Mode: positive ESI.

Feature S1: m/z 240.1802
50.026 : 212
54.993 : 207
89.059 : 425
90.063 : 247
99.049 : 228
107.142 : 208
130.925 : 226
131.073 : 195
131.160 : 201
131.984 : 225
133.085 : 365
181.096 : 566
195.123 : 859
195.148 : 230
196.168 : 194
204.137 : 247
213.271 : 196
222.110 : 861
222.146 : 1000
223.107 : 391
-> Composition C10H26NO5+; not identified further. This scan alone may not settle the call. Elutes at 1.2 min.

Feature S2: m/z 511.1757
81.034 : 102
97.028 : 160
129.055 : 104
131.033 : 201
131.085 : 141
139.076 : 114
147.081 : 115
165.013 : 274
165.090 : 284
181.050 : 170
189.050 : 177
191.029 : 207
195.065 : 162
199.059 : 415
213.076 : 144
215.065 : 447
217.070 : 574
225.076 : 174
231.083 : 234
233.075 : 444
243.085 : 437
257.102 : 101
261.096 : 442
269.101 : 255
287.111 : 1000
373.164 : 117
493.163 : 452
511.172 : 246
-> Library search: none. No formula scored well. Precursor loses H2O to 493.163. Low-mass fragments fit 131.085 C10H11+, 97.028 C5H5O2+, 81.034 C5H5O+. Elutes at 1.2 min.

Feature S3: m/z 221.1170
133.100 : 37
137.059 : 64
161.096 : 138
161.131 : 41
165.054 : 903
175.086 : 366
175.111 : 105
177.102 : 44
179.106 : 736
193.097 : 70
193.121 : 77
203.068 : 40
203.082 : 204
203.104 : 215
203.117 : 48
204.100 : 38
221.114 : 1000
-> Best ion formula, uncertain: C13H17O3+. Elutes at 1.3 min.
Peak formulas, by exact mass: m/z 133.100 C10H13+; m/z 137.059 C8H9O2+; m/z 161.096 C11H13O+; m/z 165.054 C9H9O3+; m/z 175.111 C12H15O+; m/z 179.106 C11H15O2+; m/z 193.121 C12H17O2+; m/z 221.114 precursor

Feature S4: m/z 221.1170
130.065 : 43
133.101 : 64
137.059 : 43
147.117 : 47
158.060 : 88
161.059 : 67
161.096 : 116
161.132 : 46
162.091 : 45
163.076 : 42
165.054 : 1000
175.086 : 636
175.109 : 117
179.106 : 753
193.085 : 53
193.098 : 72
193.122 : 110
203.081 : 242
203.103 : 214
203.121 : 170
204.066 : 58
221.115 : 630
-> Best ion formula, uncertain: C13H17O3+. Elutes at 1.3 min.
Peak formulas, by exact mass: m/z 133.101 C10H13+; m/z 137.059 C8H9O2+; m/z 147.117 C11H15+; m/z 161.059 C10H9O2+; m/z 161.096 C11H13O+; m/z 165.054 C9H9O3+; m/z 179.106 C11H15O2+; m/z 193.085 C11H13O3+; m/z 193.122 C12H17O2+; m/z 221.115 precursor

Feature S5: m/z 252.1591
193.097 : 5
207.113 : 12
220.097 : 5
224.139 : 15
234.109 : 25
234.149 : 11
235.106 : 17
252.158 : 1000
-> Composition C14H22NO3+; not identified further. Another ion of the same compound would help confirm this. Elutes at 1.3 min.

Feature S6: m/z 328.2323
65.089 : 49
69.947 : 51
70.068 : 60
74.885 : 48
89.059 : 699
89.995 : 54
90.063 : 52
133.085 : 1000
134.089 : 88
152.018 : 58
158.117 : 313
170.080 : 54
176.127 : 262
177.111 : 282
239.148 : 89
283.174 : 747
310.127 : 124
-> Best ion formula, uncertain: C14H34NO7+. Likely class: Organooxygen compounds. Elutes at 1.3 min.
Peak formulas, by exact mass: m/z 89.059 C4H9O2+; m/z 133.085 C6H13O3+; m/z 158.117 C8H16NO2+; m/z 170.080 C8H12NO3+; m/z 176.127 C8H18NO3+; m/z 177.111 C8H17O4+; m/z 239.148 C10H23O6+; m/z 283.174 C12H27O7+

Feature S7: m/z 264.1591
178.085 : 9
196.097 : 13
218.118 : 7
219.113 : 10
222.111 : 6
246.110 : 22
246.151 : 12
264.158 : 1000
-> Composition C15H22NO3+; not identified further. Another ion of the same compound would help confirm this. Elutes at 1.4 min.

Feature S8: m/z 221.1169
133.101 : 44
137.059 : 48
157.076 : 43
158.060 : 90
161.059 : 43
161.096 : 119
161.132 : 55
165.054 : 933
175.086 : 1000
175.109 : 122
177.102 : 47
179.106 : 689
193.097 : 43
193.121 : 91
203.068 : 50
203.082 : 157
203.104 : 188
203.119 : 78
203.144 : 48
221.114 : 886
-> Best ion formula, uncertain: C13H17O3+. Possibly formed in the source. Elutes at 1.5 min.
Peak formulas, by exact mass: m/z 133.101 C10H13+; m/z 137.059 C8H9O2+; m/z 161.059 C10H9O2+; m/z 161.096 C11H13O+; m/z 165.054 C9H9O3+; m/z 179.106 C11H15O2+; m/z 193.121 C12H17O2+; m/z 221.114 precursor

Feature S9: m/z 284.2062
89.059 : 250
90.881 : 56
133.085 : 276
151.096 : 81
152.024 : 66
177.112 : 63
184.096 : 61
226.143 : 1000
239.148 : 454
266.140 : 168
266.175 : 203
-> Best ion formula, uncertain: C12H30NO6+. Elutes at 1.5 min.

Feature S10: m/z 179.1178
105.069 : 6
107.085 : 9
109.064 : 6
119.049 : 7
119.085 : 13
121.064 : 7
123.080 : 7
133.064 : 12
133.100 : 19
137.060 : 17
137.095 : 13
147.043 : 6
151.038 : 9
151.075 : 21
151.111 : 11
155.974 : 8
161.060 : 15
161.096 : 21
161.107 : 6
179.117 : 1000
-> Best ion formula, uncertain: C10H15N2O+. Elutes at 1.6 min.

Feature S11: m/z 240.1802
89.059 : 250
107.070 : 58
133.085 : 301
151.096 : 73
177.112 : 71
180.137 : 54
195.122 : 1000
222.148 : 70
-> [M+NH4]+ of C10H22O5, probably 3,6,9,12-Tetraoxatetradecan-1-ol, CCOCCOCCOCCOCCO. Likely class: Organooxygen compounds. Elutes at 1.6 min.
Possible structures for C10H22O5 [M+NH4]+ (probability): 3,6,9,12-Tetraoxatetradecan-1-ol, CCOCCOCCOCCOCCO, p=72%; other, p=28%
Peak formulas, by exact mass: m/z 89.059 C4H9O2+; m/z 107.070 C4H11O3+ (*OCCOCCO); m/z 151.096 C6H15O4+ (*OCCOCCOCCO); m/z 177.112 C8H17O4+; m/z 195.122 C8H19O5+

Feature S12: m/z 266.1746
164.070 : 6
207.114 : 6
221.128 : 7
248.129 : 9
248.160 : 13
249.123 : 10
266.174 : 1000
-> Best ion formula, uncertain: C15H24NO3+. This scan alone may not settle the call. Elutes at 1.6 min.

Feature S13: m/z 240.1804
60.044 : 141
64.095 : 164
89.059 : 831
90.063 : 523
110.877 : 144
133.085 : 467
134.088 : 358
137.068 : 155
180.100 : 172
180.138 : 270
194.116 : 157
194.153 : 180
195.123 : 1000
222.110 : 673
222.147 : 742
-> Composition C10H26NO5+; not identified further. This scan alone may not settle the call. Elutes at 1.7 min.

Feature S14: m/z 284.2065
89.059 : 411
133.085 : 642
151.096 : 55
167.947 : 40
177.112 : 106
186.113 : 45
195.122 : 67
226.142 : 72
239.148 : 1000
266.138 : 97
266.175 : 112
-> C12H30NO6+; most likely C12H26O6 as [M+NH4]+. No structure assigned. Likely class: Organooxygen compounds. Elutes at 1.7 min.
Possible structures for C12H26O6 [M+NH4]+ (probability): 3,6,9,12,15-Pentaoxaheptadecan-1-ol, CCOCCOCCOCCOCCOCCO, p=51%; other, p=49%
Peak formulas, by exact mass: m/z 89.059 C4H9O2+; m/z 133.085 C6H13O3+; m/z 151.096 C6H15O4+; m/z 195.122 C8H19O5+; m/z 239.148 C10H23O6+

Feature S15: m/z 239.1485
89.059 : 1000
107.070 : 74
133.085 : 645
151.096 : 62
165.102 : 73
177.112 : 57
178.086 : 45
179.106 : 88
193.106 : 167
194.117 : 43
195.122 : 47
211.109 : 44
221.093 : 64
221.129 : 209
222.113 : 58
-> [M+H]+ of C10H22O6, probably pentaethylene glycol, OCCOCCOCCOCCOCCO. Likely class: Organooxygen compounds. Elutes at 1.8 min.
Possible structures for C10H22O6 [M+H]+ (probability): pentaethylene glycol, OCCOCCOCCOCCOCCO, p=73%; other, p=27%
Peak formulas, by exact mass: m/z 89.059 C4H9O2+ (*CCOCCO); m/z 107.070 C4H11O3+ (*OCCOCCO); m/z 133.085 C6H13O3+ (*CCOCCOCCO); m/z 151.096 C6H15O4+ (*OCCOCCOCCO); m/z 177.112 C8H17O4+ (*CCOCCOCCOCCO); m/z 193.106 C8H17O5+; m/z 195.122 C8H19O5+

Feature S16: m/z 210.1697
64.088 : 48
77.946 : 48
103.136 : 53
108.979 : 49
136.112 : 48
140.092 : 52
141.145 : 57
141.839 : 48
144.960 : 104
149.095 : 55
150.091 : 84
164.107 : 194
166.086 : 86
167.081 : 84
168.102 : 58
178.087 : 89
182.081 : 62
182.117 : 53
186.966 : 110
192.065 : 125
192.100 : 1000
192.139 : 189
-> Best ion formula, uncertain: C9H24NO4+. Another ion of the same compound would help confirm this. Elutes at 2.0 min.

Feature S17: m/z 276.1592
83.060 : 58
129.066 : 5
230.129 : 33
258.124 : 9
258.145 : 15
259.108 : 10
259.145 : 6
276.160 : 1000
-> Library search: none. No formula scored well. Low-mass fragments fit 83.060 C4H7N2+. Elutes at 2.0 min.

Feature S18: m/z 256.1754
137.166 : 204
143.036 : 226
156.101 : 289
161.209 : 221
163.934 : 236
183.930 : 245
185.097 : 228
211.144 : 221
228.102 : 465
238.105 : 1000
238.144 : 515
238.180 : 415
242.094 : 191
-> Best ion formula, uncertain: C10H26NO6+. Another ion of the same compound would help confirm this. Elutes at 2.2 min.

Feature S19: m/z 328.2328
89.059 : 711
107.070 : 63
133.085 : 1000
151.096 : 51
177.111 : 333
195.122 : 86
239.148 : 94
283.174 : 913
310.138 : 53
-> Tentatively CCOCCOCCOCCOCCOCCOCCO (C14H30O7, [M+NH4]+). Likely class: Organooxygen compounds. Elutes at 2.3 min.
Possible structures for C14H30O7 [M+NH4]+ (probability): CCOCCOCCOCCOCCOCCOCCO, p=62%; other, p=38%
Peak formulas, by exact mass: m/z 89.059 C4H9O2+; m/z 107.070 C4H11O3+; m/z 133.085 C6H13O3+; m/z 151.096 C6H15O4+; m/z 177.111 C8H17O4+; m/z 195.122 C8H19O5+; m/z 239.148 C10H23O6+; m/z 283.174 C12H27O7+

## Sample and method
Source given for the study: environmental samples
Mass spectrometer: LTQ Orbitrap Elite
This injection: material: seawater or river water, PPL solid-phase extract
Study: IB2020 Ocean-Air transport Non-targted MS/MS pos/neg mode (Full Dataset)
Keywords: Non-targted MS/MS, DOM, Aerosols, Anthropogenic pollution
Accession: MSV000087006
